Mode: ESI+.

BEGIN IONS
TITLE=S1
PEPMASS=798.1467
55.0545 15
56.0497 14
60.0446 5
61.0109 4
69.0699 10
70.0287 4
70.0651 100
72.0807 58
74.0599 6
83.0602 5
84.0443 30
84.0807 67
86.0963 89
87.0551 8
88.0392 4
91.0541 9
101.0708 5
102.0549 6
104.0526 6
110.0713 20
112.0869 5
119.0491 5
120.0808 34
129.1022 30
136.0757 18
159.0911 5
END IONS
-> By mass alone: 159.0911 C10H11N2+, 136.0757 C8H10NO+, 110.0713 C5H8N3+, 102.0549 C4H8NO2+, 91.0541 C7H7+, 87.0551 C3H7N2O+, 86.0963 C5H12N+, 84.0807 C5H10N+, 84.0443 C4H6NO+, 83.0602 C4H7N2+, 74.0599 C3H8NO+, 72.0807 C4H10N+, 70.0651 C4H8N+, 69.0699 C5H9+, 60.0446 C2H6NO+, 56.0497 C3H6N+, 55.0545 C4H7+. No formula scored well. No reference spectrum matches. Retention time: 296 s.

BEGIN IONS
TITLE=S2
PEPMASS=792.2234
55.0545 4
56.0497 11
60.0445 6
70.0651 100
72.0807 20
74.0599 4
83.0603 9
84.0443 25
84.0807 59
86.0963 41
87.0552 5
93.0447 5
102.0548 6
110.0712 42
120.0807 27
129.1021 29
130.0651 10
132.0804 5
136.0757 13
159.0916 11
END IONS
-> By mass alone: 159.0916 C10H11N2+, 136.0757 C8H10NO+, 130.0651 C9H8N+, 110.0712 C5H8N3+, 102.0548 C4H8NO2+, 93.0447 C5H5N2+, 87.0552 C3H7N2O+, 86.0963 C5H12N+, 84.0807 C5H10N+, 84.0443 C4H6NO+, 83.0603 C4H7N2+, 72.0807 C4H10N+, 70.0651 C4H8N+, 60.0445 C2H6NO+, 56.0497 C3H6N+. No formula scored well. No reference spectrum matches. Retention time: 296 s.

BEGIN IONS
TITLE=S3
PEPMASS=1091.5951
56.0497 14 C3H6N+
60.0445 5 C2H6NO+
69.0699 8 C5H9+
70.0651 100 C4H8N+
72.0807 6 C4H10N+
74.0601 9 C3H8NO+
83.0603 6 C4H7N2+
84.0443 18 C4H6NO+
84.0807 85 C5H10N+
86.0963 68 C5H12N+
87.0997 5
91.0639 8
93.0446 4 C5H5N2+
101.0709 5 C4H9N2O+
102.0549 6 C4H8NO2+
103.0542 5 C8H7+
110.0712 27 C5H8N3+
115.0867 8 C5H11N2O+
120.0807 39
121.0841 5
129.1021 37
130.0650 7 C9H8N+
132.0809 8 C9H10N+
136.0756 24 C8H10NO+
159.0913 13 C10H11N2+
185.0918 4 C8H13N2O3+
213.0873 6
226.1185 7 C10H16N3O3+
END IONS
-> Tentative composition C54H84N8NaO14+. This ion alone may not settle the call. Retention time: 297 s.

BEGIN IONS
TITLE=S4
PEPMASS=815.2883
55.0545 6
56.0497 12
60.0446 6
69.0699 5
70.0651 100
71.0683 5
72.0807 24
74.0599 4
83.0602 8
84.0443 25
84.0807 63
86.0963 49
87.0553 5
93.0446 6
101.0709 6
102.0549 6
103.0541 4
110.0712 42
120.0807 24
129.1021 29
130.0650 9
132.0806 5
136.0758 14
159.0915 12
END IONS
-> By mass alone: 159.0915 C10H11N2+, 136.0758 C8H10NO+, 132.0806 C9H10N+, 130.0650 C9H8N+, 110.0712 C5H8N3+, 102.0549 C4H8NO2+, 101.0709 C4H9N2O+, 93.0446 C5H5N2+, 86.0963 C5H12N+, 84.0807 C5H10N+, 84.0443 C4H6NO+, 83.0602 C4H7N2+, 72.0807 C4H10N+, 70.0651 C4H8N+, 60.0446 C2H6NO+, 56.0497 C3H6N+, 55.0545 C4H7+. No formula scored well. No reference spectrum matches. Retention time: 297 s.

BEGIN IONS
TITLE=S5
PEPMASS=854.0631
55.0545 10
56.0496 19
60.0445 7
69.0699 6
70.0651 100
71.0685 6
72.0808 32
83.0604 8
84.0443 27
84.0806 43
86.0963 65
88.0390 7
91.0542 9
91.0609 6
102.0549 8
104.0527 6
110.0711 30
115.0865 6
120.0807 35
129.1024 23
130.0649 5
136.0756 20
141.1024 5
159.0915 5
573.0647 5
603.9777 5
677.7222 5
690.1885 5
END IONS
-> By mass alone: 159.0915 C10H11N2+, 136.0756 C8H10NO+, 115.0865 C5H11N2O+, 110.0711 C5H8N3+, 102.0549 C4H8NO2+, 91.0542 C7H7+, 88.0390 C3H6NO2+, 86.0963 C5H12N+, 84.0806 C5H10N+, 84.0443 C4H6NO+, 83.0604 C4H7N2+, 72.0808 C4H10N+, 70.0651 C4H8N+, 69.0699 C5H9+, 60.0445 C2H6NO+, 56.0496 C3H6N+, 55.0545 C4H7+. No formula scored well. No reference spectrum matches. Retention time: 297 s.

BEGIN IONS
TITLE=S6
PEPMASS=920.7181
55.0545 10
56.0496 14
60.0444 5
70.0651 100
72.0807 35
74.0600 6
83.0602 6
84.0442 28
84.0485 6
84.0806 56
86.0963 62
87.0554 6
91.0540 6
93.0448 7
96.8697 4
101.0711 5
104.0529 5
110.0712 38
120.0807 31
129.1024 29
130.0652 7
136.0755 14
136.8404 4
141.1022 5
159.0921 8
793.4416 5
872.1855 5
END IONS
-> By mass alone: 159.0921 C10H11N2+, 141.1022 C7H13N2O+, 136.0755 C8H10NO+, 130.0652 C9H8N+, 110.0712 C5H8N3+, 93.0448 C5H5N2+, 91.0540 C7H7+, 87.0554 C3H7N2O+, 86.0963 C5H12N+, 84.0806 C5H10N+, 84.0442 C4H6NO+, 83.0602 C4H7N2+, 74.0600 C3H8NO+, 72.0807 C4H10N+, 70.0651 C4H8N+, 60.0444 C2H6NO+, 56.0496 C3H6N+, 55.0545 C4H7+. No formula scored well. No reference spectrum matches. Retention time: 298 s.

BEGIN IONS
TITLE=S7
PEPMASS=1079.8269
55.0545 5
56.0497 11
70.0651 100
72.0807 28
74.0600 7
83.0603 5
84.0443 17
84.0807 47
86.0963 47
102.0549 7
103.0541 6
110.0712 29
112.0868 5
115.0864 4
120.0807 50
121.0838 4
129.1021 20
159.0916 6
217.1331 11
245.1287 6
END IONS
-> By mass alone: 159.0916 C10H11N2+, 112.0868 C5H10N3+, 110.0712 C5H8N3+, 103.0541 C8H7+, 102.0549 C4H8NO2+, 86.0963 C5H12N+, 84.0807 C5H10N+, 84.0443 C4H6NO+, 74.0600 C3H8NO+, 72.0807 C4H10N+, 70.0651 C4H8N+, 56.0497 C3H6N+, 55.0545 C4H7+. No formula scored well. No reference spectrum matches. Retention time: 299 s.

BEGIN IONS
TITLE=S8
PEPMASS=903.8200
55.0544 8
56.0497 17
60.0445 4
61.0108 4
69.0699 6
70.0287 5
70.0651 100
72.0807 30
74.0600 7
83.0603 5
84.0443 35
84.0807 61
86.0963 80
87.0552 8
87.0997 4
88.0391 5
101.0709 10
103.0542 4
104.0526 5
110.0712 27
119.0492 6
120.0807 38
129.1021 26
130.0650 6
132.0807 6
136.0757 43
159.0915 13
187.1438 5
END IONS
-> By mass alone: 159.0915 C10H11N2+, 136.0757 C8H10NO+, 132.0807 C9H10N+, 130.0650 C9H8N+, 110.0712 C5H8N3+, 101.0709 C4H9N2O+, 88.0391 C3H6NO2+, 87.0552 C3H7N2O+, 86.0963 C5H12N+, 84.0807 C5H10N+, 84.0443 C4H6NO+, 74.0600 C3H8NO+, 72.0807 C4H10N+, 70.0651 C4H8N+, 69.0699 C5H9+, 56.0497 C3H6N+, 55.0544 C4H7+. No formula scored well. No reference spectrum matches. Retention time: 300 s.

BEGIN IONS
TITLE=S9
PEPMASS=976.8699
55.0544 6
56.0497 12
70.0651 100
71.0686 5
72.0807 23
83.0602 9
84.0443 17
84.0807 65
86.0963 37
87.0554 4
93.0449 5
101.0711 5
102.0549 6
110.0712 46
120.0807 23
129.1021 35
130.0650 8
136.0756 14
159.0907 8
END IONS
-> By mass alone: 136.0756 C8H10NO+, 130.0650 C9H8N+, 110.0712 C5H8N3+, 102.0549 C4H8NO2+, 101.0711 C4H9N2O+, 93.0449 C5H5N2+, 86.0963 C5H12N+, 84.0807 C5H10N+, 84.0443 C4H6NO+, 83.0602 C4H7N2+, 72.0807 C4H10N+, 70.0651 C4H8N+, 56.0497 C3H6N+, 55.0544 C4H7+. No formula scored well. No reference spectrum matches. Retention time: 300 s.

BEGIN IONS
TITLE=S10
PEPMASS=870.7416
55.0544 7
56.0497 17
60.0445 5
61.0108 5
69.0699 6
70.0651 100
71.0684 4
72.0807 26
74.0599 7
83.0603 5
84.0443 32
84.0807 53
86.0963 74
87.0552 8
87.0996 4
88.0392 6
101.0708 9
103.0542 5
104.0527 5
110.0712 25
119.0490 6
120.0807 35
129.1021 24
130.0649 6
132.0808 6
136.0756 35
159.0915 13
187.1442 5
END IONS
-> By mass alone: 159.0915 C10H11N2+, 136.0756 C8H10NO+, 132.0808 C9H10N+, 130.0649 C9H8N+, 110.0712 C5H8N3+, 101.0708 C4H9N2O+, 88.0392 C3H6NO2+, 87.0552 C3H7N2O+, 86.0963 C5H12N+, 84.0807 C5H10N+, 84.0443 C4H6NO+, 74.0599 C3H8NO+, 72.0807 C4H10N+, 70.0651 C4H8N+, 69.0699 C5H9+, 56.0497 C3H6N+, 55.0544 C4H7+. No formula scored well. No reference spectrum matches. Retention time: 300 s.

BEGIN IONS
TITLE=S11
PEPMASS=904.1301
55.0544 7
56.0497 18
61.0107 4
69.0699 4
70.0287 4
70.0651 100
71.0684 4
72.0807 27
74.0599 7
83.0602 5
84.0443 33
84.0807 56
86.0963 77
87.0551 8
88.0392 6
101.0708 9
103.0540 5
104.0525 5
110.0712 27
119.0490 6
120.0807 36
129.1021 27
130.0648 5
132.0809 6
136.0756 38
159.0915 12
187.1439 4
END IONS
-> By mass alone: 159.0915 C10H11N2+, 136.0756 C8H10NO+, 132.0809 C9H10N+, 130.0648 C9H8N+, 110.0712 C5H8N3+, 101.0708 C4H9N2O+, 88.0392 C3H6NO2+, 87.0551 C3H7N2O+, 86.0963 C5H12N+, 84.0807 C5H10N+, 84.0443 C4H6NO+, 74.0599 C3H8NO+, 72.0807 C4H10N+, 70.0651 C4H8N+, 56.0497 C3H6N+, 55.0544 C4H7+. No formula scored well. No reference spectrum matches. Retention time: 300 s.

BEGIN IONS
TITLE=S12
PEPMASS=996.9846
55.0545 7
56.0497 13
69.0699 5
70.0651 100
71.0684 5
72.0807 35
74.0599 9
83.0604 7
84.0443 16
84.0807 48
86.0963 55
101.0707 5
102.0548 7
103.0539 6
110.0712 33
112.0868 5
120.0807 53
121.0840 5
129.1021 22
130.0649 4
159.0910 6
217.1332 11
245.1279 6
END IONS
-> By mass alone: 159.0910 C10H11N2+, 110.0712 C5H8N3+, 103.0539 C8H7+, 102.0548 C4H8NO2+, 86.0963 C5H12N+, 84.0807 C5H10N+, 84.0443 C4H6NO+, 83.0604 C4H7N2+, 74.0599 C3H8NO+, 72.0807 C4H10N+, 70.0651 C4H8N+, 56.0497 C3H6N+, 55.0545 C4H7+. No formula scored well. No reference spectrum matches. Retention time: 300 s.

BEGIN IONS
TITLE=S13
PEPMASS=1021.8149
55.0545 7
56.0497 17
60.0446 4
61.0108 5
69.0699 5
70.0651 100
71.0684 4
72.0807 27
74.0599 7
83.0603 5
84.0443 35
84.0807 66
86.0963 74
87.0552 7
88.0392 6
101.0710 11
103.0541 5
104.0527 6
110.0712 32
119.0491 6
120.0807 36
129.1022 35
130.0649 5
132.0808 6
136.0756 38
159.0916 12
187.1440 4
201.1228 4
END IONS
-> By mass alone: 159.0916 C10H11N2+, 136.0756 C8H10NO+, 132.0808 C9H10N+, 130.0649 C9H8N+, 110.0712 C5H8N3+, 101.0710 C4H9N2O+, 88.0392 C3H6NO2+, 87.0552 C3H7N2O+, 86.0963 C5H12N+, 84.0807 C5H10N+, 84.0443 C4H6NO+, 83.0603 C4H7N2+, 74.0599 C3H8NO+, 72.0807 C4H10N+, 70.0651 C4H8N+, 69.0699 C5H9+, 56.0497 C3H6N+, 55.0545 C4H7+. No formula scored well. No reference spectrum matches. Retention time: 301 s.

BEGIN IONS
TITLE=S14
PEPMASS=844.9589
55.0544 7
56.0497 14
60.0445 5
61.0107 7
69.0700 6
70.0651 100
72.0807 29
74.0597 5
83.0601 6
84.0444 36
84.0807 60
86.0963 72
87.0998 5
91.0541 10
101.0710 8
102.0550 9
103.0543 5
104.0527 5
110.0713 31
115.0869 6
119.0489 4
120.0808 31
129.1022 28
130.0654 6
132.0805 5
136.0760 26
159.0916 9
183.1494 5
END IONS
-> By mass alone: 159.0916 C10H11N2+, 136.0760 C8H10NO+, 132.0805 C9H10N+, 130.0654 C9H8N+, 115.0869 C5H11N2O+, 110.0713 C5H8N3+, 103.0543 C8H7+, 102.0550 C4H8NO2+, 101.0710 C4H9N2O+, 91.0541 C7H7+, 86.0963 C5H12N+, 84.0807 C5H10N+, 84.0444 C4H6NO+, 83.0601 C4H7N2+, 74.0597 C3H8NO+, 72.0807 C4H10N+, 70.0651 C4H8N+, 69.0700 C5H9+, 60.0445 C2H6NO+, 56.0497 C3H6N+, 55.0544 C4H7+. No formula scored well. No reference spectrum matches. Retention time: 303 s.

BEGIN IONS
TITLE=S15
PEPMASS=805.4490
55.0545 13 C4H7+
56.0497 17 C3H6N+
70.0651 77 C4H8N+
72.0807 87 C4H10N+
74.0600 19 C3H8NO+
84.0443 14 C4H6NO+
84.0807 100 C5H10N+
86.0963 85 C5H12N+
88.0392 44 C3H6NO2+
110.0712 13 C5H8N3+
112.0866 7 C5H10N3+
115.0865 14 C5H11N2O+
120.0808 77
126.0548 35 C6H8NO2+
129.1022 65
143.0815 13 C6H11N2O2+
143.1178 7 C7H15N2O+
159.0760 8 C6H11N2O3+
171.1127 8 C8H15N2O2+
183.1489 8 C10H19N2O+
207.1125 12 C11H15N2O2+
226.1180 7 C10H16N3O3+
235.1081 8 C12H15N2O3+
241.0815 26 C10H13N2O5+
259.0914 8 C10H15N2O6+
302.1349 8 C12H20N3O6+
330.1286 19
401.1654 7
END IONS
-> Tentative composition C43H61N6O9+. This ion alone may not settle the call. Retention time: 303 s.

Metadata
Sample origin: Mus musculus
MS platform: Q Exactive
Study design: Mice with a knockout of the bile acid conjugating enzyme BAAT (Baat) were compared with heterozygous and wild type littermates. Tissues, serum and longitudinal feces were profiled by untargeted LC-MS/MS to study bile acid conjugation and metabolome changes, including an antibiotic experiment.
Material: liver
Extract: 70% methanol
Genotype: wild type
Project: BAAT knockout mouse metabolome
